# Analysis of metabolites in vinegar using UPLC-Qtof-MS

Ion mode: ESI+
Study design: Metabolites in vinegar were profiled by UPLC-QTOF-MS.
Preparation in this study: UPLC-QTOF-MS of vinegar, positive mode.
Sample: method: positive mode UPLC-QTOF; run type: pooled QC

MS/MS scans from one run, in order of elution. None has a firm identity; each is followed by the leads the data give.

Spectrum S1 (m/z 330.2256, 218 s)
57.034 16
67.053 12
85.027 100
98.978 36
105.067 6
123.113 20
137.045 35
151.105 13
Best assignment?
Assigned ions: 137.045 C4H9O5+, 85.027 C4H5O2+. Ion formula probably C17H32NO5+. Likely class: Fatty Acyls. (p = 0.71)

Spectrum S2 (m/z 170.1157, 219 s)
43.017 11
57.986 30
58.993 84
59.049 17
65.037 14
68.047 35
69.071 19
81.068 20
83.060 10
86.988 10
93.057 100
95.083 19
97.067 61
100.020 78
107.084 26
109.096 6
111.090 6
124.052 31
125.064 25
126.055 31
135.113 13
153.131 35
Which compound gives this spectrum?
Precursor loses C2H5NO2 to 95.083. Assigned ions: 126.055 C6H8NO2+, 107.084 C8H11+, 81.068 C6H9+. Ion formula probably C9H16NO2+. Some main peaks are unassigned, so the spectrum may be mixed.

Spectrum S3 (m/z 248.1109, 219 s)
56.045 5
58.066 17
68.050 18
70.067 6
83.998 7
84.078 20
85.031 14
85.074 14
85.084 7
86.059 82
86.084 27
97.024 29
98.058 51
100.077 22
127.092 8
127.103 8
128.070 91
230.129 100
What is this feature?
Precursor loses C6H10O5 to 86.059, C6H12O6 to 68.050. Fragment formulas: 128.070 C6H10NO2+, 100.077 C5H10NO+, 98.058 C5H8NO+, 86.059 C4H8NO+. Ion formula probably C10H18NO6+. (p = 0.63)

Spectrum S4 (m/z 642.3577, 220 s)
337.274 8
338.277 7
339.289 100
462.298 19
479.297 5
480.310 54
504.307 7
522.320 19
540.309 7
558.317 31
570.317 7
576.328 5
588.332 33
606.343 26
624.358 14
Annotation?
Precursor loses 3 H2O to 588.332, C6H10O5 to 480.310, C6H12O6 to 462.298. Formula candidates: C36H52NO9+ (score 0.14, explains 95%).

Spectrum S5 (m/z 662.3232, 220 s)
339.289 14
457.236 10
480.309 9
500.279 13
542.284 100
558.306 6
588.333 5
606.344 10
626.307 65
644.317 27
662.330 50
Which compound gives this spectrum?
Precursor loses H2O to 644.317, 2 H2O to 626.307.

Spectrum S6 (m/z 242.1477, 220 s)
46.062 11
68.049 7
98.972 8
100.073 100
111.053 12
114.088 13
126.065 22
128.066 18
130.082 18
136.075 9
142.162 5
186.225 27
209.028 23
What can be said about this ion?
Ion formula probably C11H20N3O3+. Another ion of the same compound would help confirm this. (p = 0.85)

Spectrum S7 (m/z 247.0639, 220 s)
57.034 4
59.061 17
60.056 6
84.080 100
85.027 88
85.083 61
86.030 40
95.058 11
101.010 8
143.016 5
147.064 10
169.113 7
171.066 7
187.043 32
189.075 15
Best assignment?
Precursor loses C2H4O2 to 187.043.

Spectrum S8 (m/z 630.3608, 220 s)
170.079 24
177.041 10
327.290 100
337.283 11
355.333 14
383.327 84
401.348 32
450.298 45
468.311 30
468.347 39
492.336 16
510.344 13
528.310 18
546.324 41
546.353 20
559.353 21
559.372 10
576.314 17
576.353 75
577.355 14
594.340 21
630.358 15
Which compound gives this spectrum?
Precursor loses 2 H2O to 594.340, C6H10O5 to 468.311, C6H12O6 to 450.298. Formula candidates: C35H52NO9+ (score 0.24, explains 94%).

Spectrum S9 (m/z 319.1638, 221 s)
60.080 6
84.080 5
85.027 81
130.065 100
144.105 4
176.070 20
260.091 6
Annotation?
Tentatively C[N+](C)(C)CC(CC(=O)[O-])OC(=O)Cc1c[nH]c2ccccc12 (C17H22N2O4, [M+H]+). Likely class: Indoles and derivatives. (p = 0.62).
Candidates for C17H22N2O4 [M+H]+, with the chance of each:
C[N+](C)(C)CC(CC(=O)[O-])OC(=O)Cc1c[nH]c2ccccc12: 0.62
something else: 0.38

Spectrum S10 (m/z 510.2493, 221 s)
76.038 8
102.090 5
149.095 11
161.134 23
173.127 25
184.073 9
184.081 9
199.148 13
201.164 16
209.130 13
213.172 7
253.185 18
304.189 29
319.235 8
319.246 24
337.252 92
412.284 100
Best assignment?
Composition C26H40NO7S+; not identified further. A better scan would help confirm this. (p = 0.92)

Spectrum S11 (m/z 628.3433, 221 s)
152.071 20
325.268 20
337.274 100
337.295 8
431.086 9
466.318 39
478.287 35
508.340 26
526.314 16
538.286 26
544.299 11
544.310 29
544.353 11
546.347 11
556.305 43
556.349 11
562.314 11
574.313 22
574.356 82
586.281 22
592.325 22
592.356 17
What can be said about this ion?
Precursor loses 2 H2O to 592.325, 3 H2O to 574.313.

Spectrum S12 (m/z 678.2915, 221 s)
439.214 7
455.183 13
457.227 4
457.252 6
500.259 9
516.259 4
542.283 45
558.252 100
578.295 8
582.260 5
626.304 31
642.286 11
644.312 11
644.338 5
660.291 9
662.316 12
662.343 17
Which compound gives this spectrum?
Formula candidates: C30H48NO16+ (score 0.25, explains 74%).

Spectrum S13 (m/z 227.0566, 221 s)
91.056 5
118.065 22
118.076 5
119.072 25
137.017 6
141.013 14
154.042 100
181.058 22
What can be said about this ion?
Peaks explained: 154.042 C8H9ClN+, 118.065 C8H8N+. Ion C10H12ClN2O2+, likely [M+H]+ of C10H11ClN2O2; structure open. (p = 0.83)

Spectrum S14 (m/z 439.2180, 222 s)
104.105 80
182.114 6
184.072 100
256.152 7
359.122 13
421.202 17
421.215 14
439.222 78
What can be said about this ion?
Fragments with one fitting formula: 104.105 C5H14NO+. Commonly read as 104.105 (choline), though other structures fit. Formula candidates: C25H31N2O5+ (score 0.09, explains 68%).

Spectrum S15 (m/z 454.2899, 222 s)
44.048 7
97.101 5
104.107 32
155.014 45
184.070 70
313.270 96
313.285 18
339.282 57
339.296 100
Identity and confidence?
Precursor loses C2H8NO4P to 313.270. Peaks explained: 313.270 C19H37O3+, 184.070 C5H15NO4P+, 104.107 C5H14NO+, 44.048 C2H6N+. Composition C21H45NO7P+; not identified further. Likely class: Glycerophospholipids. (p = 0.97)

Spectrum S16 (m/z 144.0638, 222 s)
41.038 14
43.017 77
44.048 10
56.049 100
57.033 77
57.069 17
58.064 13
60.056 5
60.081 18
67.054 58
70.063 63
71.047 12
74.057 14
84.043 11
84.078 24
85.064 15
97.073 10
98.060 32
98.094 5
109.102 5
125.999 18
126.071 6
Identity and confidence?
Precursor loses CH2O2 to 98.060, C2H4O2 to 84.043, C2H2O3 to 70.063, C3H2O3 to 58.064. Peaks explained: 56.049 C3H6N+, 43.017 C2H3O+. Ion formula probably C6H10NO3+. (p = 0.81)

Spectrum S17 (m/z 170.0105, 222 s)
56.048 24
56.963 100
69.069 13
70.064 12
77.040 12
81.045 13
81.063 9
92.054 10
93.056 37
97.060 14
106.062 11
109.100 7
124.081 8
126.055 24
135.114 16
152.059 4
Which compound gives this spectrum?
Fragments with one fitting formula: 81.045 C4H5N2+.

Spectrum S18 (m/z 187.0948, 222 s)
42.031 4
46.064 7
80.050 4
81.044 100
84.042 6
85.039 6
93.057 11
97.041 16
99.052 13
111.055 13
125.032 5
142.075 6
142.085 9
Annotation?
Fragments with one fitting formula: 46.064 C2H8N+.

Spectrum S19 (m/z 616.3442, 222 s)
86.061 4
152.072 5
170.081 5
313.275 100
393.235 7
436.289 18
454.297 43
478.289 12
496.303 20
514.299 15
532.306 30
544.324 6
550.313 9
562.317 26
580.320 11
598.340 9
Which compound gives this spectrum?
Precursor loses 2 H2O to 580.320, 3 H2O to 562.317, C6H10O5 to 454.297. Formula candidates: C34H50NO9+ (score 0.23, explains 92%); C31H54NO9S+ (score 0.11, explains 98%).

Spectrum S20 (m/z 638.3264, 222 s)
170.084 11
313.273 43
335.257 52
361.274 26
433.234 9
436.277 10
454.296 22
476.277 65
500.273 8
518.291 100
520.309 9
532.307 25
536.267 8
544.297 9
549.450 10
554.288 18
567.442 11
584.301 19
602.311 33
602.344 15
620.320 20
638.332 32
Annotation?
Precursor loses H2O to 620.320, 2 H2O to 602.311, 3 H2O to 584.301, C6H10O5 to 476.277. Formula candidates: C29H53NO12P+ (score 0.24, explains 89%); C36H48NO9+ (score 0.17, explains 85%).

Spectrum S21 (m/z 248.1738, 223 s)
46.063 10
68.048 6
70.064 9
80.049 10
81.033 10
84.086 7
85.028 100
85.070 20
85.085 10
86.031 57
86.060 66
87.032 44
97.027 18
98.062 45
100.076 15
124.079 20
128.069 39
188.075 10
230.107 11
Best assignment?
Fragments with one fitting formula: 86.060 C4H8NO+, 70.064 C4H8N+, 46.063 C2H8N+.

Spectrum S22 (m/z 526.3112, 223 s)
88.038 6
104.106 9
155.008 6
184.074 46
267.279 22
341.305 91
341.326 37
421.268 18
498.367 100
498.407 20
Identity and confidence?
Peaks explained: 421.268 C21H42O6P+, 341.305 C21H41O3+, 104.106 C5H14NO+. Composition C24H49NO9P+; not identified further. Likely class: Glycerophospholipids. (p = 0.90)
